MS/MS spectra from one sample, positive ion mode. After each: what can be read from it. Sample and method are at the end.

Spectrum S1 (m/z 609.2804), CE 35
195.0621 16 C5H11N2O6+
365.2819 13
368.1722 11 C18H26NO7+
395.2231 11 C25H31O4+
397.2073 100
398.2631 22
436.0806 12
448.2613 91 C32H34NO+ (loss of CH7NO8)
449.2808 18 C28H37N2O3+ (loss of C5H4O6)
577.3035 21
What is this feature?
[M+H]+ of C33H40N2O9; best candidate, uncertain: Reserpine, COC(=O)C1C2CC3c4[nH]c5cc(OC)ccc5c4CCN3CC2CC(OC(=O)c2cc(OC)c(OC)c(OC)c2)C1OC. RT 270 s.
Structure candidates for C33H40N2O9 [M+H]+, most likely first: Reserpine, COC(=O)C1C2CC3c4[nH]c5cc(OC)ccc5c4CCN3CC2CC(OC(=O)c2cc(OC)c(OC)c(OC)c2)C1OC, p=56%; Methoserpidine, COC(=O)C1C2CC3c4[nH]c5ccc(OC)cc5c4CCN3CC2CC(OC(=O)c2cc(OC)c(OC)c(OC)c2)C1OC, p=20%; none of these, p=24%

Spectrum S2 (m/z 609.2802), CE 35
195.1022 17 C11H15O3+
365.2083 13
368.1733 10
395.2297 10
397.2296 100
398.2101 22 C27H28NO2+
436.1074 13
448.2344 92 C24H34NO7+ (loss of C9H7NO2)
449.2003 20
577.2972 23
Best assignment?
[M+H]+ of C33H40N2O9; a weak lead is Reserpine, COC(=O)C1C2CC3c4[nH]c5cc(OC)ccc5c4CCN3CC2CC(OC(=O)c2cc(OC)c(OC)c(OC)c2)C1OC or something close to it. A better scan would help confirm this. RT 271 s.
Structure candidates for C33H40N2O9 [M+H]+, most likely first: Reserpine, COC(=O)C1C2CC3c4[nH]c5cc(OC)ccc5c4CCN3CC2CC(OC(=O)c2cc(OC)c(OC)c(OC)c2)C1OC, p=23%; Methoserpidine, COC(=O)C1C2CC3c4[nH]c5ccc(OC)cc5c4CCN3CC2CC(OC(=O)c2cc(OC)c(OC)c(OC)c2)C1OC, p=16%; COC(=O)C1C2CC3c4[nH]c5cc(CO)ccc5c4CCN3CC2CC(OC(=O)c2cc(OC)c(OC)c(OC)c2)C1OC, p=3%; none of these, p=58%

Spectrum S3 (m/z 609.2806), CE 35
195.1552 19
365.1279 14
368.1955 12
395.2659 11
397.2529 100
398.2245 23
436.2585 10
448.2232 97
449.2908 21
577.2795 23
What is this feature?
[M+H]+ of C33H40N2O9; best candidate, uncertain: Reserpine, COC(=O)C1C2CC3c4[nH]c5cc(OC)ccc5c4CCN3CC2CC(OC(=O)c2cc(OC)c(OC)c(OC)c2)C1OC. A better scan would help confirm this. RT 274 s.
Structure candidates for C33H40N2O9 [M+H]+, most likely first: Reserpine, COC(=O)C1C2CC3c4[nH]c5cc(OC)ccc5c4CCN3CC2CC(OC(=O)c2cc(OC)c(OC)c(OC)c2)C1OC, p=54%; Methoserpidine, COC(=O)C1C2CC3c4[nH]c5ccc(OC)cc5c4CCN3CC2CC(OC(=O)c2cc(OC)c(OC)c(OC)c2)C1OC, p=18%; COc1ccc2[nH]c3c(c2c1)CCN1CC2CC(OC(=O)c4cc(OC)c(OC)c(OC)c4)C(OC)C(OC(C)=O)C2CC31, p=4%; COc1ccc2c3c([nH]c2c1)C1CC2C(CC(OC(=O)c4cc(OC)c(OC)c(OC)c4)C(OC)C2OC(C)=O)CN1CC3, p=3%; COC(=O)C1C2CC3c4[nH]c5cc(CO)ccc5c4CCN3CC2CC(OC(=O)c2cc(OC)c(OC)c(OC)c2)C1OC, p=3%; none of these, p=18%

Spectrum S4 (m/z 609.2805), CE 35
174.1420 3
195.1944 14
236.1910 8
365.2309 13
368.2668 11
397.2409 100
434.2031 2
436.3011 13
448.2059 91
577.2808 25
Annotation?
Ion formula probably C33H41N2O9+. A better scan would help confirm this. RT 277 s.

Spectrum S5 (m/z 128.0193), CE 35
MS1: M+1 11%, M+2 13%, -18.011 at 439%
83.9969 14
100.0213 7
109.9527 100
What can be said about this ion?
Likely inorganic or metal-containing ion. RT 278 s.

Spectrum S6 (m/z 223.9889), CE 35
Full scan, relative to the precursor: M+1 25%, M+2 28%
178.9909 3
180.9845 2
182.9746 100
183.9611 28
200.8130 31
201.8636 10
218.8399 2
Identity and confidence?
Likely inorganic or metal-containing ion. RT 280 s.

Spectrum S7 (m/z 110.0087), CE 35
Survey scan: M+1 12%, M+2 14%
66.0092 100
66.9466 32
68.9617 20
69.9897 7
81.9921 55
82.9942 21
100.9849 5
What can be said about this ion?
Likely inorganic or metal-containing ion. A better scan would help confirm this. RT 281 s.

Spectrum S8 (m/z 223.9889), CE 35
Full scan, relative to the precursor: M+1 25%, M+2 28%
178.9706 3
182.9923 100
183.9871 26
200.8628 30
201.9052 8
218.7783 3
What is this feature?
Likely inorganic or metal-containing ion. RT 281 s.

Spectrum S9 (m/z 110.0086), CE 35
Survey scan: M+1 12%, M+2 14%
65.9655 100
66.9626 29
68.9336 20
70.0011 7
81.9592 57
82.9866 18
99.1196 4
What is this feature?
Likely inorganic or metal-containing ion. RT 282 s.

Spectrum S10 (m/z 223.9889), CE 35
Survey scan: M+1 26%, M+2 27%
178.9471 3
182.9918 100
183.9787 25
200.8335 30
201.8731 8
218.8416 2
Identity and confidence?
Likely inorganic or metal-containing ion. A better scan would help confirm this. RT 282 s.

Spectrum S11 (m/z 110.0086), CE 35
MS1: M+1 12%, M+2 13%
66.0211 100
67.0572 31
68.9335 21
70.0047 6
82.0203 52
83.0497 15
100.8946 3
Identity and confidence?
Likely inorganic or metal-containing ion. A better scan would help confirm this. RT 284 s.

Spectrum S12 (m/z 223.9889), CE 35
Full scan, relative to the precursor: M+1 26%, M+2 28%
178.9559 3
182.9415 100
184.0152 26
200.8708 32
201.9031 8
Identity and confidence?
Likely inorganic or metal-containing ion. RT 284 s.

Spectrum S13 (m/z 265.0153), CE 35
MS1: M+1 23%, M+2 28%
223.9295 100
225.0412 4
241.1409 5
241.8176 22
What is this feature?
Likely inorganic or metal-containing ion. RT 284 s.

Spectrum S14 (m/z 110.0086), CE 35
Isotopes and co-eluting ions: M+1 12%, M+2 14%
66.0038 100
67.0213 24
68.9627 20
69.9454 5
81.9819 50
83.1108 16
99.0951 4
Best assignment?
Likely inorganic or metal-containing ion. A better scan would help confirm this. RT 285 s.

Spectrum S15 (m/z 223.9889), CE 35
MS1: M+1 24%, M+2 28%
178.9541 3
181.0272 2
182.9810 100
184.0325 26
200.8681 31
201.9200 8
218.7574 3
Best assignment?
Likely inorganic or metal-containing ion. RT 285 s.

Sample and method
Species named by the depositors: Cucurbita maxima
Instrument: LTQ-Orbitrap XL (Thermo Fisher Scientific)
This injection: isolate: KDRI2022_SE67_CM0001; treatment: raw; organism: Cucurbita maxima; tissue: fruit
Study: LC-MS analysis of boiled squash
